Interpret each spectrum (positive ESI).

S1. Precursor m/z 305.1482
strong (>30%): 288.1228 [C16H18NO4+]
medium (5-30%): 115.0367 146.0600 [C9H8NO+] 156.0811 [C11H10N+] 158.0601 [C10H8NO+] 162.0914 [C10H12NO+] 198.0915 [C13H12NO+] 220.0055 228.1026 [C14H14NO2+] 241.1334 [C15H17N2O+] 246.1122 [C14H16NO3+] 259.1439 [C15H19N2O2+] 282.0053 287.1382 [C16H19N2O3+] 305.1509 [C16H21N2O4+ (precursor)]
weak (<5%): 200.1071 [C13H14NO+] 263.9955
Identity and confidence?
Ion formula probably C16H21N2O4+. A better scan would help confirm this. Confidence 0.72. It comes off at 1.8 min.
Structure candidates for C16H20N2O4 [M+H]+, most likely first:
  CC(=O)N1CCCC1C(=O)NC(Cc1ccccc1)C(=O)O (0.14)
  CC(=O)NC(Cc1ccccc1)C(=O)N1CCCC1C(=O)O (0.03)
  something else (0.83)

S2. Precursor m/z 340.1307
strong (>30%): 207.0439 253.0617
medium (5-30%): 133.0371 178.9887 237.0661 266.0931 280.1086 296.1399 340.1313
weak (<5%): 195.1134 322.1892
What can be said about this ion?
Neutral losses: C2H4O2 to 280.1086. Formula candidates: C16H23NO5P+, score 0.57. Assuming C16H23NO5P+: main product ions: 296.1399 C15H23NO3P+, 266.0931 C13H17NO3P+, 253.0617 C12H14O4P+. It comes off at 1.7 min.

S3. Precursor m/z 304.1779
strong (>30%): 245.1285 [C14H17N2O2+] 304.1761 [C15H22N5O2+ (precursor)]
medium (5-30%): 88.0758 [C4H10NO+] 98.0601 [C5H8NO+] 159.1125 [C7H15N2O2+] 187.1078 205.1189 217.1338 [C13H17N2O+] 244.1443 [C14H18N3O+] 287.1493 [C15H19N4O2+]
weak (<5%): 120.0808 [C8H10N+] 242.0923
Which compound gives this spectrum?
[M+H]+ of C15H21N5O2; probably N=C(N)NCCCC1NC(=O)C(Cc2ccccc2)NC1=O or a near isomer. Class: Carboxylic acids and derivatives. Confidence 0.72. It comes off at 1.4 min.
Structure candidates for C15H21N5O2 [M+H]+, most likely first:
  N=C(N)NCCCC1NC(=O)C(Cc2ccccc2)NC1=O (0.72)
  something else (0.28)

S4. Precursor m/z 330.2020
strong (>30%): 171.1128 [C8H15N2O2+] 229.1549 [C11H21N2O3+] 330.2041 [C15H28N3O5+ (precursor)]
medium (5-30%): 86.0965 [C5H12N+] 116.0710 [C5H10NO2+] 141.1022 [C7H13N2O+] 153.1022 [C8H13N2O+] 187.1439 [C9H19N2O2+] 199.1077 [C9H15N2O3+] 211.1079 [C10H15N2O3+] 312.1548
weak (<5%): 127.0866 [C6H11N2O+] 130.1227 [C7H16NO+] 132.1017 [C6H14NO2+] 155.0814 [C7H11N2O2+]
Identity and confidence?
[M+H]+ of C15H27N3O5; a weak lead is Thr-Pro-Ile, CCC(C)C(NC(=O)C1CCCN1C(=O)C(N)C(C)O)C(=O)O or something close to it. Confidence 0.52. It comes off at 1.5 min.
Structure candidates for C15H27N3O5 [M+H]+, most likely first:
  Thr-Pro-Ile, CCC(C)C(NC(=O)C1CCCN1C(=O)C(N)C(C)O)C(=O)O (0.42)
  Thr-Pro-Leu, CC(C)CC(NC(=O)C1CCCN1C(=O)C(N)C(C)O)C(=O)O (0.17)
  something else (0.41)

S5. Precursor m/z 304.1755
strong (>30%): 245.1286 [C14H17N2O2+] 304.1763 [C15H22N5O2+ (precursor)]
medium (5-30%): 88.0759 [C4H10NO+] 98.0601 [C5H8NO+] 217.1339 [C13H17N2O+] 244.1450 [C14H18N3O+] 287.1501 [C15H19N4O2+]
weak (<5%): 120.0810 [C8H10N+] 200.1072 [C13H14NO+] 242.0934
What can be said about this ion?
[M+H]+ of C15H21N5O2; probably N=C(N)NCCCC1NC(=O)C(Cc2ccccc2)NC1=O or a near isomer. Confidence 0.73. It comes off at 1.4 min.
Structure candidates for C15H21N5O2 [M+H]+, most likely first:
  N=C(N)NCCCC1NC(=O)C(Cc2ccccc2)NC1=O (0.73)
  something else (0.27)

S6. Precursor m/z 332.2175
strong (>30%): 173.1286 [C8H17N2O2+]
medium (5-30%): 86.0966 [C5H12N+] 101.0710 [C4H9N2O+] 128.1070 [C7H14NO+] 129.1023 [C6H13N2O+] 187.1442 [C9H19N2O2+] 201.1234 [C9H17N2O3+] 215.1393 [C10H19N2O3+]
What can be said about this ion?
Likely formula C15H29N3O5 ([M+H]+, ion C15H30N3O5+). Confidence 0.96. It comes off at 1.8 min.
Structure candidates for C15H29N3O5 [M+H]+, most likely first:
  Thr-Val-Leu, CC(C)CC(NC(=O)C(NC(=O)C(N)C(C)O)C(C)C)C(=O)O (0.21)
  Thr-Val-Ile, CCC(C)C(NC(=O)C(NC(=O)C(N)C(C)O)C(C)C)C(=O)O (0.09)
  something else (0.70)

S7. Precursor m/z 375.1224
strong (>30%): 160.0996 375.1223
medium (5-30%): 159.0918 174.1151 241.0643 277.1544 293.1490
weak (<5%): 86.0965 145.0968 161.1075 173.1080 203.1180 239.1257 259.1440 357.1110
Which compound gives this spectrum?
Small ions: 161.1075 C10H13N2+, 159.0918 C10H11N2+, 86.0965 C5H12N+. Possible markers: 159.0918 (tryptophan immonium). Formula candidates: C15H23N2O7S+, score 0.41. It comes off at 1.4 min.

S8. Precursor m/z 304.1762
strong (>30%): 245.1285 [C14H17N2O2+] 304.1754 [C15H22N5O2+ (precursor)]
medium (5-30%): 98.0600 [C5H8NO+] 201.1020 [C12H13N2O+] 217.1336 [C13H17N2O+] 240.0180 244.1444 [C14H18N3O+] 258.0278 287.1494 [C15H19N4O2+]
Which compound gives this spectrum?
[M+H]+ of C15H21N5O2; probably N=C(N)NCCCC1NC(=O)C(Cc2ccccc2)NC1=O or a near isomer. Class: Carboxylic acids and derivatives. Confidence 0.72. It comes off at 1.5 min.
Structure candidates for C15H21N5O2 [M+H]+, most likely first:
  N=C(N)NCCCC1NC(=O)C(Cc2ccccc2)NC1=O (0.72)
  something else (0.28)

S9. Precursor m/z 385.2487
strong (>30%): 215.1394 [C10H19N2O3+]
medium (5-30%): 126.0914 [C7H12NO+] 143.1181 [C7H15N2O+] 155.1180 [C8H15N2O+] 268.2018 296.1967 385.2472 [C23H33N2O3+ (precursor)]
weak (<5%): 84.0810 [C5H10N+] 169.1338 [C9H17N2O+]
Annotation?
Likely formula C23H32N2O3 ([M+H]+, ion C23H33N2O3+). Confidence 0.72. It comes off at 1.7 min.
Structure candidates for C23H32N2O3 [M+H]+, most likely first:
  CC12CCN(C(=O)C3CCC(C(N)=O)CC3)C(Cc3c(O)cccc31)C2(C)C (0.17)
  CC(=O)N1CCCC(C(=O)N2CCC3(C)c4cccc(O)c4CC2C3(C)C)C1 (0.08)
  CC(=O)NC1CCC(C(=O)N2CCC3(C)c4cccc(O)c4CC2C3(C)C)C1 (0.07)
  CCC(=O)N1CCC(C(=O)N2CCC3(C)c4cccc(O)c4CC2C3(C)C)C1 (0.04)
  something else (0.64)

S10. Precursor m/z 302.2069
strong (>30%): 86.0966 [C5H12N+] 157.1337 [C8H17N2O+] 185.1285 [C9H17N2O2+]
What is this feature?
[M+H]+ of C14H27N3O4; a weak lead is Ala-Ile-Val, CCC(C)C(NC(=O)C(C)N)C(=O)NC(C(=O)O)C(C)C or something close to it. Confidence 0.59. It comes off at 1.7 min.
Structure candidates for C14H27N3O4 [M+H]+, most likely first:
  Ala-Ile-Val, CCC(C)C(NC(=O)C(C)N)C(=O)NC(C(=O)O)C(C)C (0.59)
  Ala-Leu-Val, CC(C)CC(NC(=O)C(C)N)C(=O)NC(C(=O)O)C(C)C (0.06)
  something else (0.35)

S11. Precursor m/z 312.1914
strong (>30%): 197.1285 [C10H17N2O2+] 199.1078 [C9H15N2O3+]
medium (5-30%): 98.0965 [C6H12N+] 112.1122 [C7H14N+] 116.0707 [C5H10NO2+] 153.1022 [C8H13N2O+] 169.1337 [C9H17N2O+] 294.1526 312.1933 [C15H26N3O4+ (precursor)]
weak (<5%): 141.1386 [C8H17N2+]
What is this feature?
Likely formula C15H25N3O4 ([M+H]+, ion C15H26N3O4+). Confidence 0.87. It comes off at 1.4 min.
Structure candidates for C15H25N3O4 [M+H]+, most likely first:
  CC(C)CC1NC(C)N(CC(=O)N2CCCC2C(=O)O)C1=O (in silico) (0.14)
  CC=C(NC(=O)C(N)CC(C)C)C(=O)N1CCCC1C(=O)O (in silico) (0.03)
  something else (0.83)

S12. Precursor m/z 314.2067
strong (>30%): 84.0810 [C5H10N+] 126.0914 [C7H12NO+] 268.2018 [C14H26N3O2+] 314.2077 [C15H28N3O4+ (precursor)]
medium (5-30%): 86.0967 [C5H12N+] 96.0808 [C6H10N+] 98.0966 [C6H12N+] 116.0708 [C5H10NO2+] 138.0911 [C8H12NO+] 140.1435 [C9H18N+] 143.1180 [C7H15N2O+] 154.1596 [C10H20N+] 155.1180 [C8H15N2O+] 169.1338 [C9H17N2O+] 201.1235 [C9H17N2O3+] 255.1706 [C13H23N2O3+] 296.1968 [C15H26N3O3+]
weak (<5%): 114.0914 [C6H12NO+]
Which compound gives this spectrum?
Likely formula C15H27N3O4 ([M+H]+, ion C15H28N3O4+). Confidence 0.81. It comes off at 1.8 min.

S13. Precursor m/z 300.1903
strong (>30%): 141.1023 [C7H13N2O+] 169.0973 [C8H13N2O2+] 229.1549 [C11H21N2O3+]
medium (5-30%): 86.0965 [C5H12N+] 300.1910 [C14H26N3O4+ (precursor)]
weak (<5%): 112.0393 [C5H6NO2+]
Identity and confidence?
[M+H]+ of C14H25N3O4; a weak lead is Ala-Pro-Ile, CCC(C)C(NC(=O)C1CCCN1C(=O)C(C)N)C(=O)O or something close to it. Confidence 0.52. It comes off at 1.3 min.
Structure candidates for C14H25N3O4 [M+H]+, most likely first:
  Ala-Pro-Ile, CCC(C)C(NC(=O)C1CCCN1C(=O)C(C)N)C(=O)O (0.39)
  Ala-Pro-Leu, CC(C)CC(NC(=O)C1CCCN1C(=O)C(C)N)C(=O)O (0.18)
  something else (0.43)

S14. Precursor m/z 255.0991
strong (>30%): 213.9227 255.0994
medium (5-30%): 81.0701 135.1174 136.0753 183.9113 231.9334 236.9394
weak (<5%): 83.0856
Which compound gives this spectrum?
Ion formula C11H20KO4+; adduct and structure open. Another ion of the same compound would help confirm this. It comes off at 1.4 min.

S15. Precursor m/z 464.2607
strong (>30%): 84.0809 [C5H10N+] 126.0914 [C7H12NO+] 210.1126 [C11H16NO3+] 380.2183 [C19H30N3O5+] 410.2288 [C20H32N3O6+]
medium (5-30%): 164.1069 [C10H14NO+] 221.1289 [C12H17N2O2+] 240.1232 [C12H18NO4+] 241.1545 [C12H21N2O3+] 267.1339 302.2068 [C14H28N3O4+] 312.1910 [C15H26N3O4+] 334.2126 [C18H28N3O3+] 392.2180 [C20H30N3O5+] 428.2377 [C20H34N3O7+] 446.2505 [C20H36N3O8+]
Annotation?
Likely formula C20H37N3O9 ([M+H]+, ion C20H38N3O9+). Confidence 0.82. It comes off at 1.4 min.

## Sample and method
Organism: Amycolatopsis
Mass spectrometer: Q-Exactive
Study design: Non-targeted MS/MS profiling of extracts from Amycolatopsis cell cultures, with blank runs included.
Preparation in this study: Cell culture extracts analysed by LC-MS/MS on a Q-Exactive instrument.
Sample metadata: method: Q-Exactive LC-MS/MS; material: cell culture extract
Dataset: Amycolatopsis Extracts
